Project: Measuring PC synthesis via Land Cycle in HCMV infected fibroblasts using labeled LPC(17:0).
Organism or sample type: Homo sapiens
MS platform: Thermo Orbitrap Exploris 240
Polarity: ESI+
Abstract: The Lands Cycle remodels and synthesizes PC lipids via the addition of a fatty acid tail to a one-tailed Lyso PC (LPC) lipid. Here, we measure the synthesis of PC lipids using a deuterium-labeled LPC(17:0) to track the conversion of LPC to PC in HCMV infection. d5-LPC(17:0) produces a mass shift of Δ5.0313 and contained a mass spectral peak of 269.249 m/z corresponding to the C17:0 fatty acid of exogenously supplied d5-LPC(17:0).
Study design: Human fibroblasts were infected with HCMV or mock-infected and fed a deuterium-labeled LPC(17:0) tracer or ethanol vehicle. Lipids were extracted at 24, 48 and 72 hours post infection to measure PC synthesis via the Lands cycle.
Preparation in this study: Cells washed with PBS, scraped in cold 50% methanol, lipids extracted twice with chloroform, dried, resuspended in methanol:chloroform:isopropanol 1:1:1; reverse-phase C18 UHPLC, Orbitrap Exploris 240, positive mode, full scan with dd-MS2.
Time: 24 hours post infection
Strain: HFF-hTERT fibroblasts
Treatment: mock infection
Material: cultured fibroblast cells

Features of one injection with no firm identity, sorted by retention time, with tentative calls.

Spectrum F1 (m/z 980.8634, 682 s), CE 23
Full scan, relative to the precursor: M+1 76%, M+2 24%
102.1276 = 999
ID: Tentative composition C63H114NO6+. (p = 0.72)

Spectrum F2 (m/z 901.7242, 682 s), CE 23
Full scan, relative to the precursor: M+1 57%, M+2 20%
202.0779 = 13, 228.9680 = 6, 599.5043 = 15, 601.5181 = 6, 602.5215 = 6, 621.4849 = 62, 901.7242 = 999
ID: Tentative composition C57H98NaO6+.
Assigned peaks: m/z 202.0779 C16H10+•; m/z 599.5043 C39H67O4+; m/z 621.4849 C39H66NaO4+; m/z 901.7242 C57H98NaO6+ (precursor)

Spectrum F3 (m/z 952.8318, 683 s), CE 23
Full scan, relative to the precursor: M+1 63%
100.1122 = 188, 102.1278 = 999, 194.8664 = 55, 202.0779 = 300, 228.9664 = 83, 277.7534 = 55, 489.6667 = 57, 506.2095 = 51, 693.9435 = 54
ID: Tentative composition C61H110NO6+. Class: Glycerolipids. (p = 0.82).
Assigned peaks: m/z 202.0779 C16H10+•

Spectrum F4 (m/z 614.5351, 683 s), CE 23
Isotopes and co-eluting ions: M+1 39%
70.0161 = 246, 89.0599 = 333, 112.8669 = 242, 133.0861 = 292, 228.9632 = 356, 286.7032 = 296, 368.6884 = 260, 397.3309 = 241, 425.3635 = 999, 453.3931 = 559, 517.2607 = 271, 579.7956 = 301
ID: C36H72NO6+; most likely C36H68O6 as [M+NH4]+. No structure assigned. Class: Glycerolipids. (p = 0.81).
Assigned peaks: m/z 397.3309 C24H45O4+; m/z 425.3635 C26H49O4+; m/z 453.3931 C28H53O4+

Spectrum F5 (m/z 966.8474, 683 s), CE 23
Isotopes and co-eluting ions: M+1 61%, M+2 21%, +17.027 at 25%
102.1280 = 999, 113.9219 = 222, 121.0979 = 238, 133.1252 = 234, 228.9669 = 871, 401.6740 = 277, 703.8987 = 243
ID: Tentative composition C62H112NO6+. Some main peaks are unassigned, so the spectrum may be mixed.

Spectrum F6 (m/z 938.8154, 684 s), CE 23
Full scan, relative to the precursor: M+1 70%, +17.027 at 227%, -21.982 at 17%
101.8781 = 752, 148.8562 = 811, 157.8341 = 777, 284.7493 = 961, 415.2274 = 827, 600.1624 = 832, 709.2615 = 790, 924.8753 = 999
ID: Tentative composition C60H108NO6+. Some main peaks are unassigned, so the spectrum may be mixed.

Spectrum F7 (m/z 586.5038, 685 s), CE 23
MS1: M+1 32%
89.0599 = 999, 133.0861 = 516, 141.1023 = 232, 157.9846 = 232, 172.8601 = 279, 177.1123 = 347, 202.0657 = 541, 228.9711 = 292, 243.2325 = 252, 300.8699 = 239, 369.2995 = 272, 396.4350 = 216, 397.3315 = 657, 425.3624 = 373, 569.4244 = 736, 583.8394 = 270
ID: Tentative composition C34H68NO6+.
Assigned peaks: m/z 243.2325 C15H31O2+; m/z 369.2995 C22H41O4+; m/z 397.3315 C24H45O4+; m/z 425.3624 C26H49O4+

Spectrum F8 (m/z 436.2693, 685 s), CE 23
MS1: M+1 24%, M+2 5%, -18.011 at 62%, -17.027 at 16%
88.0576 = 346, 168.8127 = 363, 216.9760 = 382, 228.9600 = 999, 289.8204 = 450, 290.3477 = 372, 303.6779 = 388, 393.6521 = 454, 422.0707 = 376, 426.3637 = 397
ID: Tentative composition C24H38NO6+. A better scan would help confirm this. Some main peaks are unassigned, so the spectrum may be mixed.
